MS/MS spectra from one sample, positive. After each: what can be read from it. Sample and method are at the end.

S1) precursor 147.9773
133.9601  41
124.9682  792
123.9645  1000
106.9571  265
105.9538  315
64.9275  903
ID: Reads as inorganic or metal-containing ion. tR 180 s.

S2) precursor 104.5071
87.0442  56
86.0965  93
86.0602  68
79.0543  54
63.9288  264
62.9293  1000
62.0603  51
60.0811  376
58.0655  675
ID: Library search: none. No formula scored well. tR 165 s.

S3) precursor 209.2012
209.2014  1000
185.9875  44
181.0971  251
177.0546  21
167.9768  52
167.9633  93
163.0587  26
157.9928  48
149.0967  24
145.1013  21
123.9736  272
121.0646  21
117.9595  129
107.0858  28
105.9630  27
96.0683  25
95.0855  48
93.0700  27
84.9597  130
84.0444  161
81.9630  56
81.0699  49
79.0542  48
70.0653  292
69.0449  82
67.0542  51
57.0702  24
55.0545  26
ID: Assigned ions: 81.0699 C6H9+, 70.0653 C4H8N+, 69.0449 C3H5N2+, 67.0542 C5H7+. C13H25N2+; most likely C13H24N2 as [M+H]+. No structure assigned. tR 159 s.

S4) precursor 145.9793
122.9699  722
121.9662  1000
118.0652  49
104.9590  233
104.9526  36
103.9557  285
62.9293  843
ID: Reads as inorganic or metal-containing ion. tR 155 s.

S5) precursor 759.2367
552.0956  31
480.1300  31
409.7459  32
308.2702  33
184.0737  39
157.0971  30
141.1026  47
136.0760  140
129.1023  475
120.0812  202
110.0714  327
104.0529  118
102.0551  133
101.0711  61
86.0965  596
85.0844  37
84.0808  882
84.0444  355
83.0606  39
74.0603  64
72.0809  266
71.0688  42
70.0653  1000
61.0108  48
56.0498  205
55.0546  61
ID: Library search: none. Tentative formulas, best first: C35H43N4O11S2+ (98% of fragment height). Low-mass fragments fit 129.1023 C6H13N2O+, 110.0714 C5H8N3+, 86.0965 C5H12N+, 84.0808 C5H10N+, 84.0444 C4H6NO+, 72.0809 C4H10N+, 70.0653 C4H8N+, 56.0498 C3H6N+. tR 156 s.

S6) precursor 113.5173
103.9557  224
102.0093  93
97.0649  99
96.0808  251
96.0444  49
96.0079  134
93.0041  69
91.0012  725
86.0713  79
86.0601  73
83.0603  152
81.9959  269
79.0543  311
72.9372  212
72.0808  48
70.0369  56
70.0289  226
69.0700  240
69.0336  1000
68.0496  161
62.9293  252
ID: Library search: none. No formula scored well. tR 179 s.

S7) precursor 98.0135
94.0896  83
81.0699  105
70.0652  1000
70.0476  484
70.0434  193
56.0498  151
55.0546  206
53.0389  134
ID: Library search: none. No formula scored well. tR 181 s.

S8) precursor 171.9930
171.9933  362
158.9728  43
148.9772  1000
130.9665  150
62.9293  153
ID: Reads as inorganic or metal-containing ion. tR 172 s.

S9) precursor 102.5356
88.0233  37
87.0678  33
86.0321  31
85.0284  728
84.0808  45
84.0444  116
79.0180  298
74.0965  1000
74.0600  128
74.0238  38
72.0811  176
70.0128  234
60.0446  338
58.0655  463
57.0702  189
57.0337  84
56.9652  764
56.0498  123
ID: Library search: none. No formula scored well. tR 172 s.

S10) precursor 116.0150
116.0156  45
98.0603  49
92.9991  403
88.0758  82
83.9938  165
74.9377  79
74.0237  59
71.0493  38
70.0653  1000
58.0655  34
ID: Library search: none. No formula scored well. tR 163 s.

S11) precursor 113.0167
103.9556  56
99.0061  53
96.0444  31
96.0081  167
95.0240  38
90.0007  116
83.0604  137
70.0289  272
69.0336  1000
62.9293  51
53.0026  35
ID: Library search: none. No formula scored well. tR 171 s.

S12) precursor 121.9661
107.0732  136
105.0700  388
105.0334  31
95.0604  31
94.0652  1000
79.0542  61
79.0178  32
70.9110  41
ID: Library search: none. No formula scored well. tR 181 s.

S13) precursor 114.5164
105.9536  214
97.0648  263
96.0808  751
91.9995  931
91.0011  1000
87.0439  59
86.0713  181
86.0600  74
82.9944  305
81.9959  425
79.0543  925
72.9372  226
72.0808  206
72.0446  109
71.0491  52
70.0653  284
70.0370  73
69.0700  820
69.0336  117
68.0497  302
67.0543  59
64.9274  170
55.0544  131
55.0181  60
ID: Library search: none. No formula scored well. tR 178 s.

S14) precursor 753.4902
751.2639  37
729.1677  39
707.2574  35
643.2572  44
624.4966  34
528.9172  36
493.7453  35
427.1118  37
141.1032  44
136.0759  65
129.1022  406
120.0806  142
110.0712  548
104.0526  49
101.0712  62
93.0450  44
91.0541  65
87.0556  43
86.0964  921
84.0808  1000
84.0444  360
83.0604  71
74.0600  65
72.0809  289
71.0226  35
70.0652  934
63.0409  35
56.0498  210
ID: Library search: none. No formula scored well. Low-mass fragments fit 129.1022 C6H13N2O+, 110.0712 C5H8N3+, 86.0964 C5H12N+, 84.0808 C5H10N+, 84.0444 C4H6NO+, 72.0809 C4H10N+, 70.0652 C4H8N+, 56.0498 C3H6N+. tR 157 s.

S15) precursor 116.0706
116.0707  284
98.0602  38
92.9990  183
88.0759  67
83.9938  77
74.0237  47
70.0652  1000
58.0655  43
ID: Fragment formulas: 88.0759 C4H10NO+, 70.0652 C4H8N+. [M+H]+ of C5H9NO2, probably Proline, O=C(O)C1CCCN1. Class: Carboxylic acids and derivatives. tR 180 s.
Chance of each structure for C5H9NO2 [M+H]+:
  Proline, O=C(O)C1CCCN1, p=73%
  2-(prop-1-enylamino)acetic acid, CC=CNCC(=O)O, p=5%
  2-iminopentanoic acid, CCCC(=N)C(=O)O, p=4%
  none of these, p=18%

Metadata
MS platform: Q Exactive
Run type: blank
Method: reverse phase C8, positive ESI, Q Exactive Plus, ddMS2
Title: Mice GIMap Large-Intestine Positive
Accession: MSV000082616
